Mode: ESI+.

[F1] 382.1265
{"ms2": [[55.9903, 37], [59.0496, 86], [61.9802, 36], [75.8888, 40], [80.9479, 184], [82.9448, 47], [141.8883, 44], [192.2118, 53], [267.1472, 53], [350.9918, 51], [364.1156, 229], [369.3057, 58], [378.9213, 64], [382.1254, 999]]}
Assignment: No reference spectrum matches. No formula scored well. Losses from the precursor: H2O to 364.1156. Retention 241 s.

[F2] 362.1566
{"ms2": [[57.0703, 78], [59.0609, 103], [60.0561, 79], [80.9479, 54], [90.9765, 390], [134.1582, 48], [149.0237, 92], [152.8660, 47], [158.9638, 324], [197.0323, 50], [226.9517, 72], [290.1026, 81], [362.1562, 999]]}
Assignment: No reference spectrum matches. No formula scored well. Retention 244 s.

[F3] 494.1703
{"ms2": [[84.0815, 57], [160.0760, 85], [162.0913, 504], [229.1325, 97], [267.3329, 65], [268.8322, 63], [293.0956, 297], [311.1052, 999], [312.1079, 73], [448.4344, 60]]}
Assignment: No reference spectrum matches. Ranked ion formulas (unconfirmed): C29H24N3O5+ (score 0.14, explains 75%). Retention 246 s.

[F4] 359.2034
{"ms2": [[90.9767, 48], [163.0754, 45, "C10H11O2+ loss of C4H16N6O3"], [177.0882, 999, "C7H9N6+ loss of C7H18O5"], [207.0985, 428, "C7H15N2O5+ loss of C7H12N4"], [283.1536, 42], [314.1021, 55], [332.1125, 126]]}
Assignment: Ion formula C14H27N6O5+; adduct and structure open. Retention 247 s.
Chance of each structure for C14H28N6O6 [M+H-H2O]+: 30% COCN(CO)c1nc(N(COC)COC)nc(N(COC)COC)n1 | 70% not listed

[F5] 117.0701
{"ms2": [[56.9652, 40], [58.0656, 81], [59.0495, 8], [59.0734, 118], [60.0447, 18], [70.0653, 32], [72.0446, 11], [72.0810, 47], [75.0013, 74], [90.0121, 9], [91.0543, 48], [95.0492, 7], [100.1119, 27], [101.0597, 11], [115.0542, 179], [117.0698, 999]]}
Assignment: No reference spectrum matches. No formula scored well. Retention 259 s.

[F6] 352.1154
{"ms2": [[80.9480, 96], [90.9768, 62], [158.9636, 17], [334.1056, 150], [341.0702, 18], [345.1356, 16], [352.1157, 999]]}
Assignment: Ion formula C18H19NNaO5+; adduct and structure open. Another ion of the same compound would help confirm this. Retention 276 s.

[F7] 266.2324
{"ms2": [[57.0704, 99, "C4H9+"], [59.0495, 999, "C3H7O+"], [115.1116, 187, "C7H15O+ loss of C6H17NO3"], [173.1540, 103, "C10H21O2+ loss of C3H11NO2"], [210.0915, 81], [231.1965, 51, "C13H27O3+ loss of H2O + NH3"], [234.1422, 56], [244.1713, 50]]}
Assignment: Tentatively Tri(propylene glycol) butyl ether, CCCCOCC(C)OCC(C)OCC(C)O or a related isomer (C13H28O4, [M+NH4]+). Retention 277 s.
Chance of each structure for C13H28O4 [M+NH4]+: 37% Tri(propylene glycol) butyl ether, CCCCOCC(C)OCC(C)OCC(C)O | 14% 3-[3-(3-butoxypropoxy)propoxy]propan-1-ol, CCCCOCCCOCCCOCCCO | 49% not listed

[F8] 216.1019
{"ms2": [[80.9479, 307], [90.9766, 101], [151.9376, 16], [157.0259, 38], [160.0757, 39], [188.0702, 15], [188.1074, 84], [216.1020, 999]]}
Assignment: Ion formula probably C13H14NO2+. The call may need more than this one scan. Retention 288 s.

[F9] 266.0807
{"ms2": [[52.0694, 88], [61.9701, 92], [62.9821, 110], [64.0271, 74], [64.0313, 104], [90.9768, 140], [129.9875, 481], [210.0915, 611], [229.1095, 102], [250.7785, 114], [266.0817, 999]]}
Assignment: Ion formula probably C16H12NO3+. Retention 304 s.

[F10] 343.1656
{"ms2": [[95.0158, 49], [163.0761, 52, "C10H11O2+ loss of C9H12N2O2"], [240.2319, 68], [252.0645, 100], [270.0756, 999, "C15H12NO4+ loss of C4H11N"], [271.0789, 65], [298.1061, 152, "C17H16NO4+ loss of C2H7N"]]}
Assignment: Ion formula probably C19H23N2O4+. Retention 304 s.

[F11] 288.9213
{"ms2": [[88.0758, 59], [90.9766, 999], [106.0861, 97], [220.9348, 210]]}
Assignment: Likely inorganic or metal-containing ion. Retention 309 s.

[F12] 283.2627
{"ms2": [[57.0703, 300, "C4H9+"], [69.0702, 295, "C5H9+"], [71.0858, 196, "C5H11+"], [80.9481, 169], [81.0701, 335, "C6H9+"], [81.8817, 167], [89.0595, 999], [95.0854, 268, "C7H11+ loss of C11H24O2"], [107.0851, 185, "C8H11+ loss of C10H24O2"], [109.1009, 286, "C8H13+ loss of C10H22O2"], [117.1050, 191], [121.1011, 201, "C9H13+ loss of C9H22O2"], [133.0861, 255], [135.1168, 246, "C10H15+ loss of C8H20O2"], [142.8174, 175], [149.1321, 238, "C11H17+ loss of C7H18O2"], [156.8161, 186], [266.0804, 776]]}
Assignment: C18H35O2+; most likely C18H34O2 as [M+H]+. No structure assigned. Retention 328 s.

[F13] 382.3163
{"ms2": [[57.0704, 134, "C4H9+"], [59.0496, 999, "C3H7O+"], [80.9480, 140], [115.1118, 216, "C7H15O+"], [117.0910, 57, "C6H13O2+"], [124.0870, 223], [173.1537, 225, "C10H21O2+"], [181.0887, 152], [196.1116, 393], [197.1201, 239], [198.1283, 86], [204.0438, 241], [212.1069, 76]]}
Assignment: C19H44NO6+; most likely C19H40O6 as [M+NH4]+. No structure assigned. Class: Organooxygen compounds. This scan alone may not settle the call. Retention 331 s.
Chance of each structure for C19H40O6 [M+NH4]+: 19% 5,8,11,14-tetramethyl-4,7,10,13,16-pentaoxaicosan-2-ol, CCCCOCC(C)OCC(C)OCC(C)OCC(C)OCC(C)O | 9% CCCCOC(C)COC(C)COC(C)COC(C)COC(C)CO | 5% CC(C)COC(C)COC(C)COC(C)COC(C)COC(C)CO | 67% not listed

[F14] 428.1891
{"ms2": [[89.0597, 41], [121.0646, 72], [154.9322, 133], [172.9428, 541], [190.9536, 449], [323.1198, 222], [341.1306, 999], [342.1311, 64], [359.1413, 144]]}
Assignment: Ion formula probably C20H30NO9+. The call may need more than this one scan. Much of the strong signal is not assigned to this ion. Retention 344 s.

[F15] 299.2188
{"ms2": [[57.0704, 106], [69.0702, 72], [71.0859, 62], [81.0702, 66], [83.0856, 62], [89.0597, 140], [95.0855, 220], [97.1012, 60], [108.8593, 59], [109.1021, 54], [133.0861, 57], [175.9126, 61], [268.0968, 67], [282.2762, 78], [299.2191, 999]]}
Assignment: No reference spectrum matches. Ranked ion formulas (unconfirmed): C15H32NaO4+ (score 0.11, explains 68%). Retention 350 s.

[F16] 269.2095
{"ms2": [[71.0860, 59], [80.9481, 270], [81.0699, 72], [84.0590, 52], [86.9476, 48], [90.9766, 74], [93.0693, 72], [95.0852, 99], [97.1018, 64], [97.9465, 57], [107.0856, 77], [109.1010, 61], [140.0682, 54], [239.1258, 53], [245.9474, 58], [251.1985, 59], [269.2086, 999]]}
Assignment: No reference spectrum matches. No formula scored well. Losses from the precursor: H2O to 251.1985. Retention 351 s.

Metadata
MS platform: Q Exactive
Run type: standard
Method: C18 RP UHPLC positive, Q Exactive
Material: standard mix
Project: Neurogerm Core buffer-stored samples.
Keywords: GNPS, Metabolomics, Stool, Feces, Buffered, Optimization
